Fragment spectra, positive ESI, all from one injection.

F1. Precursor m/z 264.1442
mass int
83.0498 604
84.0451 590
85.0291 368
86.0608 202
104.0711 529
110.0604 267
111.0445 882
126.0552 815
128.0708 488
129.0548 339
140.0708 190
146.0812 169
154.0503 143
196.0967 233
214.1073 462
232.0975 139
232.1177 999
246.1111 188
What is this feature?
C11H22NO6+; most likely C11H21NO6 as [M+H]+. No structure assigned. Class: Organooxygen compounds. It comes off at 1.3 min.
Annotated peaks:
83.0498 C5H7O+ loss of C6H15NO5
84.0451 C4H6NO+ loss of C7H16O5
85.0291 C4H5O2+ loss of C7H17NO4
86.0608 C4H8NO+ loss of C7H14O5
104.0711 C4H10NO2+ loss of C7H12O4
110.0604 C6H8NO+ loss of C5H14O5
111.0445 C6H7O2+ loss of C5H15NO4
126.0552 C6H8NO2+ loss of C5H14O4
128.0708 C6H10NO2+ loss of C5H12O4
129.0548 C6H9O3+ loss of C5H13NO3
140.0708 C7H10NO2+ loss of C4H12O4
146.0812 C6H12NO3+ loss of C5H10O3
196.0967 C10H14NO3+ loss of CH8O3
214.1073 C10H16NO4+ loss of CH6O2

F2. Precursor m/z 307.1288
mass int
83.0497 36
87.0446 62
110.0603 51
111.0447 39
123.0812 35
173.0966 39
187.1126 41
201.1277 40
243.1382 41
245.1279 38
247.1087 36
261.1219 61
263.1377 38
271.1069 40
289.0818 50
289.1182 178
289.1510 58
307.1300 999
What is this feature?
Tentative composition C15H19N2O5+. It comes off at 1.3 min.
Annotated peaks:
83.0497 C5H7O+
87.0446 C4H7O2+
110.0603 C6H8NO+ loss of C9H11NO4
111.0447 C6H7O2+ loss of C9H12N2O3
123.0812 C8H11O+ loss of C7H8N2O4
173.0966 C12H13O+ loss of C3H6N2O4
187.1126 C13H15O+ loss of C2H4N2O4
201.1277 C14H17O+ loss of CH2N2O4
247.1087 C13H15N2O3+ loss of C2H4O2
289.1182 C15H17N2O4+ loss of H2O
307.1300 C15H19N2O5+ precursor

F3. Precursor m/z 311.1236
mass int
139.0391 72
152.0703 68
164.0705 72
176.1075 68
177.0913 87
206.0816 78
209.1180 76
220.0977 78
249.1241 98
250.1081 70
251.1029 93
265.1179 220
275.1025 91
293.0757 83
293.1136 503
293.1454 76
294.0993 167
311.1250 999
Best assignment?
C14H19N2O6+; most likely C14H18N2O6 as [M+H]+. No structure assigned. It comes off at 1.4 min.
Annotated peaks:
139.0391 C7H7O3+ loss of C7H12N2O3
152.0703 C8H10NO2+ loss of C6H9NO4
164.0705 C9H10NO2+ loss of C5H9NO4
176.1075 C11H14NO+ loss of C3H5NO5
177.0913 C11H13O2+ loss of C3H6N2O4
206.0816 C11H12NO3+ loss of C3H7NO3
209.1180 C12H17O3+ loss of C2H2N2O3
220.0977 C12H14NO3+ loss of C2H5NO3
249.1241 C13H17N2O3+ loss of CH2O3
250.1081 C13H16NO4+ loss of CH3NO2
251.1029 C12H15N2O4+ loss of C2H4O2
293.1136 C14H17N2O5+ loss of H2O
294.0993 C14H16NO6+ loss of NH3
311.1250 C14H19N2O6+ precursor

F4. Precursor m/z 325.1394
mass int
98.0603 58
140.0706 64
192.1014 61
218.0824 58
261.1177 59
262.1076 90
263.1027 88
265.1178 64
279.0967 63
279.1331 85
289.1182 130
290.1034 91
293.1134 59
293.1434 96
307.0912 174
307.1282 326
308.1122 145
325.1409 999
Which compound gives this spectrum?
Ion formula C15H21N2O6+; adduct and structure open. This scan alone may not settle the call. It comes off at 1.4 min.

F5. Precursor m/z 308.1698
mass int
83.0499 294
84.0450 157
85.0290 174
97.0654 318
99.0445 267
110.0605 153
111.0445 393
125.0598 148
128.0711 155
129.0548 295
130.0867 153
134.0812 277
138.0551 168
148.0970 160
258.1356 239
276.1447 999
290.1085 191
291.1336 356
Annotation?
C13H26NO7+; most likely C13H25NO7 as [M+H]+. No structure assigned. This scan alone may not settle the call. It comes off at 1.4 min.
Annotated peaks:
83.0499 C5H7O+
84.0450 C4H6NO+
85.0290 C4H5O2+
97.0654 C6H9O+
99.0445 C5H7O2+
110.0605 C6H8NO+ loss of C7H18O6
111.0445 C6H7O2+ loss of C7H19NO5
125.0598 C7H9O2+ loss of C6H17NO5
128.0711 C6H10NO2+ loss of C7H16O5
129.0548 C6H9O3+ loss of C7H17NO4
130.0867 C6H12NO2+ loss of C7H14O5
134.0812 C5H12NO3+ loss of C8H14O4
138.0551 C7H8NO2+ loss of C6H18O5
148.0970 C6H14NO3+ loss of C7H12O4
258.1356 C12H20NO5+ loss of CH6O2
276.1447 C12H22NO6+ loss of CH4O

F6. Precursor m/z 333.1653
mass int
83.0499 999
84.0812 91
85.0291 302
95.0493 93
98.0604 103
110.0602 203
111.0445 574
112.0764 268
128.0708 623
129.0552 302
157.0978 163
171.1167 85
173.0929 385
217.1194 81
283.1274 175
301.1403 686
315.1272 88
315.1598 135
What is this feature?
C14H25N2O7+; most likely C14H24N2O7 as [M+H]+. No structure assigned. It comes off at 1.3 min.
Annotated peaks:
83.0499 C5H7O+
84.0812 C5H10N+
85.0291 C4H5O2+
95.0493 C6H7O+
98.0604 C5H8NO+
110.0602 C6H8NO+
111.0445 C6H7O2+
112.0764 C6H10NO+
128.0708 C6H10NO2+
129.0552 C6H9O3+
157.0978 C7H13N2O2+ loss of C7H12O5
171.1167 C13H15+ loss of CH10N2O7
173.0929 C7H13N2O3+ loss of C7H12O4
217.1194 C9H17N2O4+ loss of C5H8O3
301.1403 C13H21N2O6+ loss of CH4O

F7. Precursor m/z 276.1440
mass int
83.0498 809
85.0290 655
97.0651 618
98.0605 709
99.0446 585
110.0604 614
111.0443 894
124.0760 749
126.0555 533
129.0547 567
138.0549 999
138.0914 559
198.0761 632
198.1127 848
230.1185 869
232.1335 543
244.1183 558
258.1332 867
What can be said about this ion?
Tentative composition C12H22NO6+. It comes off at 1.2 min.
Annotated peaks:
83.0498 C5H7O+ loss of C7H15NO5
85.0290 C4H5O2+ loss of C8H17NO4
97.0651 C6H9O+ loss of C6H13NO5
98.0605 C5H8NO+ loss of C7H14O5
99.0446 C5H7O2+ loss of C7H15NO4
110.0604 C6H8NO+ loss of C6H14O5
111.0443 C6H7O2+ loss of C6H15NO4
124.0760 C7H10NO+ loss of C5H12O5
126.0555 C6H8NO2+ loss of C6H14O4
129.0547 C6H9O3+ loss of C6H13NO3
138.0549 C7H8NO2+ loss of C5H14O4
138.0914 C8H12NO+ loss of C4H10O5
198.0761 C9H12NO4+ loss of C3H10O2
198.1127 C10H16NO3+ loss of C2H6O3
244.1183 C11H18NO5+ loss of CH4O
Possible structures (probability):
C1OC1COC1COC2C(OCC3CO3)COC12 as [M+NH4]+, p=8%
CCCOCC12COC(O1)C(NC(C)=O)C(O)C2O as [M+H]+, p=7%
CC(=O)NC1C2OCC(COC(C)C)(O2)C(O)C1O as [M+H]+, p=4%
none of these, p=81%

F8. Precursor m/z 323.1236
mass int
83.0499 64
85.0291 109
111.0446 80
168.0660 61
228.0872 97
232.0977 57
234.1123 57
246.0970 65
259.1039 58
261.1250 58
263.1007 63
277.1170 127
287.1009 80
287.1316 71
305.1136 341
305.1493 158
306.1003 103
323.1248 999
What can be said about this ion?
C15H19N2O6+; most likely C15H18N2O6 as [M+H]+. No structure assigned. It comes off at 1.4 min.
Annotated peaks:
83.0499 C5H7O+
85.0291 C4H5O2+
111.0446 C6H7O2+
168.0660 C8H10NO3+ loss of C7H9NO3
228.0872 C10H14NO5+ loss of C5H5NO
232.0977 C13H14NO3+ loss of C2H5NO3
261.1250 C14H17N2O3+ loss of CH2O3
305.1136 C15H17N2O5+ loss of H2O
323.1248 C15H19N2O6+ precursor

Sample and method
Source given for the study: environmental samples
Acquired on: Q Exactive
Preparation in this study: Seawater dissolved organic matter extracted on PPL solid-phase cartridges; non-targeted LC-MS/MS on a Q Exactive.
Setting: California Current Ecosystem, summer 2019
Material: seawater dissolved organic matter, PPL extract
Extract: PPL solid-phase extraction
Title: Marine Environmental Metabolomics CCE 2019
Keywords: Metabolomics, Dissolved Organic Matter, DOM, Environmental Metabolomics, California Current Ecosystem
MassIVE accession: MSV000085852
